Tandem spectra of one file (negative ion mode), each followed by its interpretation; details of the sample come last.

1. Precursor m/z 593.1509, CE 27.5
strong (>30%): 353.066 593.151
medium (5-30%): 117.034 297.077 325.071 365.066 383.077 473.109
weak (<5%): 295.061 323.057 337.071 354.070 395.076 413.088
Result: Ion formula C27H29O15-; adduct and structure open.

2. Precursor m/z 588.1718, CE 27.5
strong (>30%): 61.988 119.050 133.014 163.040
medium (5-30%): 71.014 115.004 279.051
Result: Ion formula probably C28H30NO13-. (p = 0.66).
Assigned peaks: m/z 279.051 C13H11O7- | m/z 163.040 C9H7O3- | m/z 133.014 C4H5O5- | m/z 119.050 C8H7O- | m/z 115.004 C4H3O4- | m/z 71.014 C3H3O2-

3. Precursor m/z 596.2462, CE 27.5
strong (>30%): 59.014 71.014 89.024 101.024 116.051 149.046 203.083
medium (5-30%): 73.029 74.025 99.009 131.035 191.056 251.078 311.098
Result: Small ions: 116.051 C8H6N-, 101.024 C4H5O3-, 99.009 C4H3O3-, 89.024 C3H5O3-, 74.025 C2H4NO2-, 73.029 C3H5O2-, 71.014 C3H3O2-, 59.014 C2H3O2-. Commonly read as 89.024 (lactate), though other structures fit. Ranked ion formulas (unconfirmed): C27H38N3O12- (93% of fragment height).

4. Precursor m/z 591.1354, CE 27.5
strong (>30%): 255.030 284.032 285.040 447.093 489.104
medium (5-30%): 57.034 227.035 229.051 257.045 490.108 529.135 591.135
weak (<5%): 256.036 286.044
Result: Ion formula C27H27O15-; adduct and structure open.

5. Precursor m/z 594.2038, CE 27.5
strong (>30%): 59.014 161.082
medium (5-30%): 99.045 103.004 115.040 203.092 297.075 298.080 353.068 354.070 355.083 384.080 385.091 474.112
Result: Small ions: 115.040 C5H7O3-, 103.004 C3H3O4-, 99.045 C5H7O2-, 59.014 C2H3O2-.

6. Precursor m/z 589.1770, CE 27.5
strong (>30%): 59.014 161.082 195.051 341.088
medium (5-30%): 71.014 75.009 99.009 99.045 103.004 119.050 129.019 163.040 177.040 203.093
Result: Ion formula probably C25H33O16-. (p = 0.79).
Assigned peaks: m/z 203.093 C9H15O5- | m/z 195.051 C6H11O7- | m/z 177.040 C6H9O6- | m/z 163.040 C9H7O3- | m/z 161.082 C7H13O4- | m/z 129.019 C5H5O4- | m/z 119.050 C8H7O- | m/z 103.004 C3H3O4- | m/z 99.045 C5H7O2- | m/z 99.009 C4H3O3- | m/z 75.009 C2H3O3- | m/z 71.014 C3H3O2- | m/z 59.014 C2H3O2-

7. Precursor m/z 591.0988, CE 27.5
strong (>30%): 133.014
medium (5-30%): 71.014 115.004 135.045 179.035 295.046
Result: Small ions: 115.004 C4H3O4-, 71.014 C3H3O2-.

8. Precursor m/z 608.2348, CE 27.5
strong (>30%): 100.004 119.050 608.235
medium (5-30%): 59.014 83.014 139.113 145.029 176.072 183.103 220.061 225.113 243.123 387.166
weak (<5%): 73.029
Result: Ion formula probably C29H38NO13-. (p = 0.82).
Assigned peaks: m/z 608.235 precursor | m/z 387.166 C18H27O9- | m/z 225.113 C12H17O4- | m/z 220.061 C11H10NO4- | m/z 183.103 C10H15O3- | m/z 176.072 C10H10NO2- | m/z 145.029 C9H5O2- | m/z 139.113 C9H15O- | m/z 119.050 C8H7O- | m/z 100.004 C3H2NO3- | m/z 83.014 C4H3O2- | m/z 73.029 C3H5O2- | m/z 59.014 C2H3O2-

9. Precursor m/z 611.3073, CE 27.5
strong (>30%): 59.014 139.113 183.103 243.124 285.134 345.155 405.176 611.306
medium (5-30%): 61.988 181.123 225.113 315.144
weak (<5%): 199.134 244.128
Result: Small ions: 139.113 C9H15O-, 59.014 C2H3O2-.

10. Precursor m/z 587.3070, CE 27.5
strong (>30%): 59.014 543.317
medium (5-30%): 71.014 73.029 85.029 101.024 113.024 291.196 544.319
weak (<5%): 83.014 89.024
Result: Ion C29H47O12-, likely [M-H]- of C29H48O12; structure open.

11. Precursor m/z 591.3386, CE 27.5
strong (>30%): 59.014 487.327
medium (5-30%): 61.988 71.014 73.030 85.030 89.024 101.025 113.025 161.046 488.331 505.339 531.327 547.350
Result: Ion C29H51O12-, likely [M-H]- of C29H52O12; structure open. (p = 0.89).
Assigned peaks: m/z 547.350 C28H51O10- | m/z 505.339 C26H49O9- | m/z 161.046 C6H9O5- | m/z 113.025 C5H5O3- | m/z 101.025 C4H5O3- | m/z 89.024 C3H5O3- | m/z 85.030 C4H5O2- | m/z 73.030 C3H5O2- | m/z 71.014 C3H3O2- | m/z 59.014 C2H3O2-

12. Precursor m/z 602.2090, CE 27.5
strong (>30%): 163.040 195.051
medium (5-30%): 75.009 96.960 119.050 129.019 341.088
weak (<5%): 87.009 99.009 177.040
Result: Small ions: 119.050 C8H7O-, 75.009 C2H3O3-.

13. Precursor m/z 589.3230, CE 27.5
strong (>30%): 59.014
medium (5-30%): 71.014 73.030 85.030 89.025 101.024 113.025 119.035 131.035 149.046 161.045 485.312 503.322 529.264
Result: Ion C29H49O12-, likely [M-H]- of C29H50O12; structure open. (p = 0.85).
Assigned peaks: m/z 485.312 C26H45O8- | m/z 161.045 C6H9O5- | m/z 149.046 C5H9O5- | m/z 131.035 C5H7O4- | m/z 119.035 C4H7O4- | m/z 113.025 C5H5O3- | m/z 101.024 C4H5O3- | m/z 89.025 C3H5O3- | m/z 85.030 C4H5O2- | m/z 73.030 C3H5O2- | m/z 71.014 C3H3O2- | m/z 59.014 C2H3O2-

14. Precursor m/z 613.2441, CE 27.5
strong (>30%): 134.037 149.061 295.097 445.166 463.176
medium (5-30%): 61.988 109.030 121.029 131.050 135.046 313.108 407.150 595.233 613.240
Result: Ion formula probably C36H37O9-. (p = 0.57).
Assigned peaks: m/z 613.240 precursor | m/z 407.150 C24H23O6- | m/z 149.061 C9H9O2- | m/z 135.046 C8H7O2- | m/z 134.037 C8H6O2-• | m/z 131.050 C9H7O- | m/z 121.029 C7H5O2- | m/z 109.030 C6H5O2-

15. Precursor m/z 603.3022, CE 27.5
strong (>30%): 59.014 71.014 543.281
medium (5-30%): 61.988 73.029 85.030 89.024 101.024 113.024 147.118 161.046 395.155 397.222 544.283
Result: Ion formula C29H47O13-; adduct and structure open. (p = 0.99).
Assigned peaks: m/z 161.046 C6H9O5- | m/z 147.118 C11H15- | m/z 113.024 C5H5O3- | m/z 101.024 C4H5O3- | m/z 89.024 C3H5O3- | m/z 85.030 C4H5O2- | m/z 73.029 C3H5O2- | m/z 71.014 C3H3O2- | m/z 59.014 C2H3O2-

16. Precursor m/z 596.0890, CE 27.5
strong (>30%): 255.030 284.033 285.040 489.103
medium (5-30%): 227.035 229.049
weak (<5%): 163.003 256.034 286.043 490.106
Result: Unknown.

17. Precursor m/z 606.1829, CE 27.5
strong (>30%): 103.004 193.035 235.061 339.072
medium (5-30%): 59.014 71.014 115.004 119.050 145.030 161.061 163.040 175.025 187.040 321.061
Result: Ion formula probably C28H32NO14-. (p = 0.83).
Assigned peaks: m/z 235.061 C12H11O5- | m/z 193.035 C6H9O7- | m/z 187.040 C11H7O3- | m/z 175.025 C6H7O6- | m/z 163.040 C9H7O3- | m/z 161.061 C10H9O2- | m/z 145.030 C9H5O2- | m/z 119.050 C8H7O- | m/z 115.004 C4H3O4- | m/z 103.004 C3H3O4- | m/z 71.014 C3H3O2- | m/z 59.014 C2H3O2-

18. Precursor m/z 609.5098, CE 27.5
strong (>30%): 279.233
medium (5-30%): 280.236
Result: Ion formula C37H69O6-; adduct and structure open.

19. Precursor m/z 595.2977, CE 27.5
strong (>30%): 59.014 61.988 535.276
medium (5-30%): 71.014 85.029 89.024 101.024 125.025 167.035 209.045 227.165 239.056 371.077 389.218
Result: Ion formula probably C27H47O14-. (p = 0.81).
Assigned peaks: m/z 535.276 C25H43O12- | m/z 389.218 C19H33O8- | m/z 227.165 C13H23O3- | m/z 209.045 C10H9O5- | m/z 167.035 C8H7O4- | m/z 125.025 C6H5O3- | m/z 101.024 C4H5O3- | m/z 89.024 C3H5O3- | m/z 85.029 C4H5O2- | m/z 71.014 C3H3O2- | m/z 59.014 C2H3O2-

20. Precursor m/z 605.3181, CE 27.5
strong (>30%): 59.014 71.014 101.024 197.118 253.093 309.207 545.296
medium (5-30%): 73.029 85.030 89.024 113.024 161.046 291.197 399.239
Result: Ion C29H49O13-, likely [M+CH3COO]- of C27H46O11; structure open. (p = 0.76).
Assigned peaks: m/z 399.239 C21H35O7- | m/z 309.207 C18H29O4- | m/z 291.197 C18H27O3- | m/z 253.093 C9H17O8- | m/z 197.118 C11H17O3- | m/z 161.046 C6H9O5- | m/z 113.024 C5H5O3- | m/z 101.024 C4H5O3- | m/z 89.024 C3H5O3- | m/z 85.030 C4H5O2- | m/z 73.029 C3H5O2- | m/z 71.014 C3H3O2- | m/z 59.014 C2H3O2-

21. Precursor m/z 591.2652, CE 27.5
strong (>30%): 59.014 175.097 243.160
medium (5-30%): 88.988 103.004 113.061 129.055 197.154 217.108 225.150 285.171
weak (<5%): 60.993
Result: Small ions: 113.061 C6H9O2-, 103.004 C3H3O4-, 59.014 C2H3O2-.

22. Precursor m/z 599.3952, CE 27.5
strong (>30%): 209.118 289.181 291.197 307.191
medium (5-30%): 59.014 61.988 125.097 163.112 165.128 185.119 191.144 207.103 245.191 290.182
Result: Ion formula probably C36H55O7-. (p = 0.77).
Assigned peaks: m/z 291.197 C18H27O3- | m/z 289.181 C18H25O3- | m/z 245.191 C17H25O- | m/z 207.103 C12H15O3- | m/z 185.119 C10H17O3- | m/z 163.112 C11H15O- | m/z 125.097 C8H13O- | m/z 59.014 C2H3O2-

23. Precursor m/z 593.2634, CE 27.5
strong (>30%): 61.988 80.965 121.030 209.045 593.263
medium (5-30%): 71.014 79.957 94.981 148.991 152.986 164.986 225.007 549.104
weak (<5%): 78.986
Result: Small ions: 121.030 C7H5O2-, 71.014 C3H3O2-.

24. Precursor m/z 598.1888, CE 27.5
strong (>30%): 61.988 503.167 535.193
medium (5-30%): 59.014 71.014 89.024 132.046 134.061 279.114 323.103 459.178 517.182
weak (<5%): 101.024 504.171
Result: Small ions: 134.061 C8H8NO-, 132.046 C8H6NO-, 89.024 C3H5O3-, 71.014 C3H3O2-, 59.014 C2H3O2-.

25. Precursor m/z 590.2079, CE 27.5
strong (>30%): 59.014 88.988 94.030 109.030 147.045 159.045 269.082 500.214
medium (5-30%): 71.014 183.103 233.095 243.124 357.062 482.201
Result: Small ions: 109.030 C6H5O2-, 94.030 C5H4NO-, 71.014 C3H3O2-, 59.014 C2H3O2-.

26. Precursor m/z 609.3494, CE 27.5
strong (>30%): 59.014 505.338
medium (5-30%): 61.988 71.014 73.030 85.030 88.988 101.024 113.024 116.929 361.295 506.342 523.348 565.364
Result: Ion formula C29H53O13-; adduct and structure open.

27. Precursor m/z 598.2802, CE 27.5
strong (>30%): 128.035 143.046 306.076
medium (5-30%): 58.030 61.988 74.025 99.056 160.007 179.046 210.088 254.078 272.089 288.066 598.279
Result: Ion formula probably C28H44N3O9S-. Class: Carboxylic acids and derivatives. (p = 0.71).
Assigned peaks: m/z 598.279 precursor | m/z 306.076 C15H14O7-• | m/z 288.066 C10H14N3O5S- | m/z 272.089 C16H16O2S-• | m/z 210.088 C9H12N3O3- | m/z 179.046 C8H7N2O3- | m/z 160.007 C5H6NO3S- | m/z 143.046 C5H7N2O3- | m/z 128.035 C5H6NO3- | m/z 99.056 C4H7N2O- | m/z 74.025 C2H4NO2- | m/z 58.030 C2H4NO-

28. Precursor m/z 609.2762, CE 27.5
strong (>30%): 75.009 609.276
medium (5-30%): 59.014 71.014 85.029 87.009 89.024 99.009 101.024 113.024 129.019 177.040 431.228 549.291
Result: Ion formula probably C27H45O15-. (p = 0.61).
Assigned peaks: m/z 609.276 precursor | m/z 177.040 C6H9O6- | m/z 129.019 C5H5O4- | m/z 113.024 C5H5O3- | m/z 101.024 C4H5O3- | m/z 99.009 C4H3O3- | m/z 89.024 C3H5O3- | m/z 87.009 C3H3O3- | m/z 85.029 C4H5O2- | m/z 75.009 C2H3O3- | m/z 71.014 C3H3O2- | m/z 59.014 C2H3O2-

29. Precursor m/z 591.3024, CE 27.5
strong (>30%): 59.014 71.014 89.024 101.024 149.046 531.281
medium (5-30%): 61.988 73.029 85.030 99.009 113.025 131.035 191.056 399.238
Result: Ion formula C28H47O13-; adduct and structure open. (p = 0.99).
Assigned peaks: m/z 191.056 C7H11O6- | m/z 149.046 C5H9O5- | m/z 131.035 C5H7O4- | m/z 113.025 C5H5O3- | m/z 101.024 C4H5O3- | m/z 99.009 C4H3O3- | m/z 89.024 C3H5O3- | m/z 85.030 C4H5O2- | m/z 73.029 C3H5O2- | m/z 71.014 C3H3O2- | m/z 59.014 C2H3O2-

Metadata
Study organism: Sedum alfredii
Instrument: Q Exactive
Dataset: Reference metabolome of Sedum alfredii, several tissues, redundant spectra removed
